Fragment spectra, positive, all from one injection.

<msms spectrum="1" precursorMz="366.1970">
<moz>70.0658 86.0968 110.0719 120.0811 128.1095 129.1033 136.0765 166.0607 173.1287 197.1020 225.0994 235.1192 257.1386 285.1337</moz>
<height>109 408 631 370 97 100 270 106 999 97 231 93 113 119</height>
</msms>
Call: Low-mass fragments fit 136.0765 C8H10NO+, 129.1033 C6H13N2O+, 120.0811 C8H10N+, 110.0719 C5H8N3+, 86.0968 C5H12N+, 70.0658 C4H8N+. Eluted at 211 s.

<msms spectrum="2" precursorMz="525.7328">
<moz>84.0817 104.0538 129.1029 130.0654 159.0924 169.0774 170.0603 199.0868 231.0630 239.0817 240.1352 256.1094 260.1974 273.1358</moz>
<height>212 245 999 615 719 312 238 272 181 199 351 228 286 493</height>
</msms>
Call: Low-mass fragments fit 159.0924 C10H11N2+, 130.0654 C9H8N+, 129.1029 C6H13N2O+, 84.0817 C5H10N+. Eluted at 213 s.

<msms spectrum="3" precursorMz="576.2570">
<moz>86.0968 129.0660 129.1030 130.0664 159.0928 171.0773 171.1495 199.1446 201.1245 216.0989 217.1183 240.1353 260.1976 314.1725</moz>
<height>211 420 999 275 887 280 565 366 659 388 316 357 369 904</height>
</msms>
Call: Candidate ion formulas, none certain: C28H38N3O10+, score 0.15. Low-mass fragments fit 171.0773 C7H11N2O3+, 159.0928 C10H11N2+, 130.0664 C9H8N+, 129.1030 C6H13N2O+, 129.0660 C5H9N2O2+, 86.0968 C5H12N+. Eluted at 213 s.

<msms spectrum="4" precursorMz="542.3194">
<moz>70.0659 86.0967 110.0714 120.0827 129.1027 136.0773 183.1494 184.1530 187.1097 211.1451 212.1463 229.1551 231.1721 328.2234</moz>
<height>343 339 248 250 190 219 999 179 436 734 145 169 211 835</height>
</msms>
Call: Likely formula C25H43N5O8 ([M+H]+, ion C25H44N5O8+). Class: Polypeptides. A better scan would help confirm this. (p = 0.90). Eluted at 214 s.
Peaks:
70.0659: C4H8N+
86.0967: C5H12N+
110.0714: C5H8N3+
129.1027: C6H13N2O+
136.0773: C8H10NO+
183.1494: C10H19N2O+
211.1451: C11H19N2O2+
229.1551: C11H21N2O3+
231.1721: C11H23N2O3+
328.2234: C16H30N3O4+
Chance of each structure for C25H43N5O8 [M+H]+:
CC(C)CC(NC(=O)C1CCCN1C(=O)C(NC(=O)C(N)CC(=O)O)C(C)C)C(=O)NC(C(=O)O)C(C)C (in silico), p=11%
CCC(C)C(NC(=O)C1CCCN1C(=O)C(NC(=O)C(N)CC(=O)O)C(C)C)C(=O)NC(C(=O)O)C(C)C (in silico), p=5%
not listed, p=84%

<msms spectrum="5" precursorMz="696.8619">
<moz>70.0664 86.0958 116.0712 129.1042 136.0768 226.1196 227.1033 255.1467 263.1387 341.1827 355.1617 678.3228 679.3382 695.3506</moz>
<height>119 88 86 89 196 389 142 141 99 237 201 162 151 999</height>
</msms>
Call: Low-mass fragments fit 136.0768 C8H10NO+, 116.0712 C5H10NO2+. Eluted at 214 s.

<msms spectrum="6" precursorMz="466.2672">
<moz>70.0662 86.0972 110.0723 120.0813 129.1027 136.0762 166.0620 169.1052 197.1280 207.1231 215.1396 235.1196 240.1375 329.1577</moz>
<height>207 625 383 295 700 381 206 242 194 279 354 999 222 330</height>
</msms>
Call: Low-mass fragments fit 136.0762 C8H10NO+, 129.1027 C6H13N2O+, 120.0813 C8H10N+, 86.0972 C5H12N+, 70.0662 C4H8N+. Eluted at 215 s.

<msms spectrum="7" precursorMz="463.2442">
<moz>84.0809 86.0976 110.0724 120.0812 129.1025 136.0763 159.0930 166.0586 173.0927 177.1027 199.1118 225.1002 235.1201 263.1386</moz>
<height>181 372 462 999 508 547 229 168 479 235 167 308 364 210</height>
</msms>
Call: Low-mass fragments fit 173.0927 C7H13N2O3+, 159.0930 C10H11N2+, 136.0763 C8H10NO+, 120.0812 C8H10N+, 86.0976 C5H12N+, 84.0809 C5H10N+. Eluted at 217 s.

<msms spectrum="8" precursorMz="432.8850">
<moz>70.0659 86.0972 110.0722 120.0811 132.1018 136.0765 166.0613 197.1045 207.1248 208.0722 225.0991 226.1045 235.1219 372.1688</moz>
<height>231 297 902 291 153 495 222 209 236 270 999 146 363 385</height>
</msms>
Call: Low-mass fragments fit 136.0765 C8H10NO+, 120.0811 C8H10N+, 86.0972 C5H12N+, 70.0659 C4H8N+. Eluted at 228 s.

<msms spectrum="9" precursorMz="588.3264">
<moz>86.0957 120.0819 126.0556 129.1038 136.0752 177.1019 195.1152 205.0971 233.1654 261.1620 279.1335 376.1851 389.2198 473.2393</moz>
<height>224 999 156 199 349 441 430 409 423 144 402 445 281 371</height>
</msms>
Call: Low-mass fragments fit 126.0556 C6H8NO2+, 120.0819 C8H10N+. Eluted at 233 s.

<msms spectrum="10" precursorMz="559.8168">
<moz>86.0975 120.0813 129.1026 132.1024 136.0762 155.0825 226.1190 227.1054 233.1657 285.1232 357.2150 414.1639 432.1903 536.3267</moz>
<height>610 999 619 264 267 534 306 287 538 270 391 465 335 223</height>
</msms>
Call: Low-mass fragments fit 155.0825 C7H11N2O2+, 132.1024 C6H14NO2+, 120.0813 C8H10N+, 86.0975 C5H12N+. Eluted at 238 s.

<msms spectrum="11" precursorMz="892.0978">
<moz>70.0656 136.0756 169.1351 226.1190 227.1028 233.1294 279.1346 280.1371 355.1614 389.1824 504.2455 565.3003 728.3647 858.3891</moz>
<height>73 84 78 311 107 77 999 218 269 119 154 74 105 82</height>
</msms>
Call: Low-mass fragments fit 169.1351 C9H17N2O+, 70.0656 C4H8N+. Eluted at 239 s.

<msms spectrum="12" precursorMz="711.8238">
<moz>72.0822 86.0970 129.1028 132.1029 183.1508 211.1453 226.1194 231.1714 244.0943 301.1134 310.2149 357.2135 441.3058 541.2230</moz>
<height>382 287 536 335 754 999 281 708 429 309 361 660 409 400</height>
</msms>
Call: Low-mass fragments fit 132.1029 C6H14NO2+, 129.1028 C6H13N2O+, 86.0970 C5H12N+. Eluted at 245 s.

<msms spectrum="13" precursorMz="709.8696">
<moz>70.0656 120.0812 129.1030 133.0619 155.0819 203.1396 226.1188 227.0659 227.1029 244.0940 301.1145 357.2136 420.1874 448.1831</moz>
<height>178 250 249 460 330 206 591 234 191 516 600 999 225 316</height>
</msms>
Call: Low-mass fragments fit 129.1030 C6H13N2O+, 120.0812 C8H10N+, 70.0656 C4H8N+. Eluted at 246 s.

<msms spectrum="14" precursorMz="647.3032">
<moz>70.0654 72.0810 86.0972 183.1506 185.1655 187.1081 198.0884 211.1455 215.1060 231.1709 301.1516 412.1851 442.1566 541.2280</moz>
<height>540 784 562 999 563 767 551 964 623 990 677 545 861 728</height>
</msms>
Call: Low-mass fragments fit 86.0972 C5H12N+, 72.0810 C4H10N+, 70.0654 C4H8N+. Eluted at 247 s.

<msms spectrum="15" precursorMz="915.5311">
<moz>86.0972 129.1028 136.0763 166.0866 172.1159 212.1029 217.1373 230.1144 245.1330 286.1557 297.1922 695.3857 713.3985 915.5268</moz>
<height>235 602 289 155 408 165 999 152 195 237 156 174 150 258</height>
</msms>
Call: Low-mass fragments fit 136.0763 C8H10NO+, 129.1028 C6H13N2O+, 86.0972 C5H12N+. Eluted at 252 s.

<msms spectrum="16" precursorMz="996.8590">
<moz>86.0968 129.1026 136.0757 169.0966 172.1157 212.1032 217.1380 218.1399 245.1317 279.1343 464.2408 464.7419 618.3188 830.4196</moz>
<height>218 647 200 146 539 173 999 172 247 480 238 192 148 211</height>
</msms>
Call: Low-mass fragments fit 86.0968 C5H12N+. Eluted at 253 s.

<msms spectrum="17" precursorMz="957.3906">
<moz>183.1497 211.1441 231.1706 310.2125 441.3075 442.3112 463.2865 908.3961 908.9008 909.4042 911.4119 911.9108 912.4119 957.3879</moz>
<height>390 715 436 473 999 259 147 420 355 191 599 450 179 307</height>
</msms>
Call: No annotation. Eluted at 254 s.

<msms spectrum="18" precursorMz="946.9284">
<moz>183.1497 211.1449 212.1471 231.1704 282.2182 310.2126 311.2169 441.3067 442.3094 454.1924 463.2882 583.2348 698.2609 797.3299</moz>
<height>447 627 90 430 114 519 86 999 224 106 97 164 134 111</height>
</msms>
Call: Unknown. Eluted at 254 s.

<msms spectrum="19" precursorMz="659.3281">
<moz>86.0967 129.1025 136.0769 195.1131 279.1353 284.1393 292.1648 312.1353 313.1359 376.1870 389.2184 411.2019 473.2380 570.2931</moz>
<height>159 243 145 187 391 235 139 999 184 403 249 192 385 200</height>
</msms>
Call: Low-mass fragments fit 136.0769 C8H10NO+, 86.0967 C5H12N+. Eluted at 255 s.

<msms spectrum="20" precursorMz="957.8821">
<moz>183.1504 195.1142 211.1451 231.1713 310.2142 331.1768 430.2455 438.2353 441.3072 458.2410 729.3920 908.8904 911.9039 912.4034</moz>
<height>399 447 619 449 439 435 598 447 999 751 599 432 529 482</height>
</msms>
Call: No annotation. Eluted at 257 s.

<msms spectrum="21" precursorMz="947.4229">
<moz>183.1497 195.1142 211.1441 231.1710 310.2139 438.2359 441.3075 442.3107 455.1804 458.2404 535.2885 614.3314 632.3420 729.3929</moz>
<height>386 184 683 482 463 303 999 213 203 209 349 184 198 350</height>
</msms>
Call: No confident match or formula. Eluted at 258 s.

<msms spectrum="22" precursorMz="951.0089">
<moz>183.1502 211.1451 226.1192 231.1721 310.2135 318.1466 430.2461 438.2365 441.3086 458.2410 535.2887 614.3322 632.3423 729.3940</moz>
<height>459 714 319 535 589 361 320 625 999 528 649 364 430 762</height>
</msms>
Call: Unknown. Eluted at 258 s.

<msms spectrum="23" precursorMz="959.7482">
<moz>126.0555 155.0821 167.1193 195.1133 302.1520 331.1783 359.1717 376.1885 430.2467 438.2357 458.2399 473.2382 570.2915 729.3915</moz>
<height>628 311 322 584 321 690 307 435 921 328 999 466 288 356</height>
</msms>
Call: Low-mass fragments fit 167.1193 C9H15N2O+, 155.0821 C7H11N2O2+, 126.0555 C6H8NO2+. Eluted at 259 s.

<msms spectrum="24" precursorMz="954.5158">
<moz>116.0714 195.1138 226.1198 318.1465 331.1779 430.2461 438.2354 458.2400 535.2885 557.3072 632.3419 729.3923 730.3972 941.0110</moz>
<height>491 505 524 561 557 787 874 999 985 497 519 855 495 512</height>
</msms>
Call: Low-mass fragments fit 116.0714 C5H10NO2+. Eluted at 259 s.

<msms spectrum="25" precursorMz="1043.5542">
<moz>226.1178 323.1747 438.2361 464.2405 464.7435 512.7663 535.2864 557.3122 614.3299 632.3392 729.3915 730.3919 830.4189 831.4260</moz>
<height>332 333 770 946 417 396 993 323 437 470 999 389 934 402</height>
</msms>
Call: No confident match or formula. Eluted at 265 s.

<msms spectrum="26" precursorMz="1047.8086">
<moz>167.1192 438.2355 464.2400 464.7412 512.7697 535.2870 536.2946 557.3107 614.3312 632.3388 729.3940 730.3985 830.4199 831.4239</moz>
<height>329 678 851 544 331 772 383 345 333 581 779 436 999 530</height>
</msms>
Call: Low-mass fragments fit 167.1192 C9H15N2O+. Eluted at 266 s.

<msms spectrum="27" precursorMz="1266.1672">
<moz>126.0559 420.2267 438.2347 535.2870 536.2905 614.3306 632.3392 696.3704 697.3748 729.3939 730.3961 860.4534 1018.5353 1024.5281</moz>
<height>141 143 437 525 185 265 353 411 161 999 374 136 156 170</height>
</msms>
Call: Low-mass fragments fit 126.0559 C6H8NO2+. Eluted at 276 s.

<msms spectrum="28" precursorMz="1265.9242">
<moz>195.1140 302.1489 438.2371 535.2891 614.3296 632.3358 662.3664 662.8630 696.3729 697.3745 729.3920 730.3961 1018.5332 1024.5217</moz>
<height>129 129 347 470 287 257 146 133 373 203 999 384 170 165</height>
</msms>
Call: Not annotated. Eluted at 278 s.

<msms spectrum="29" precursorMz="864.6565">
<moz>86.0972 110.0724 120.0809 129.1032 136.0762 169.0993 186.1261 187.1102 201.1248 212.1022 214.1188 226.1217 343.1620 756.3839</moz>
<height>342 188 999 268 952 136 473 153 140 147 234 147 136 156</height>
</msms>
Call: Low-mass fragments fit 129.1032 C6H13N2O+, 120.0809 C8H10N+, 86.0972 C5H12N+. Eluted at 279 s.

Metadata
Organism or sample type: Homo sapiens
Acquired on: maXis
Extract: methanol
Material: saliva
Time: time point 3
Project: SEED - Saliva Metabolomics
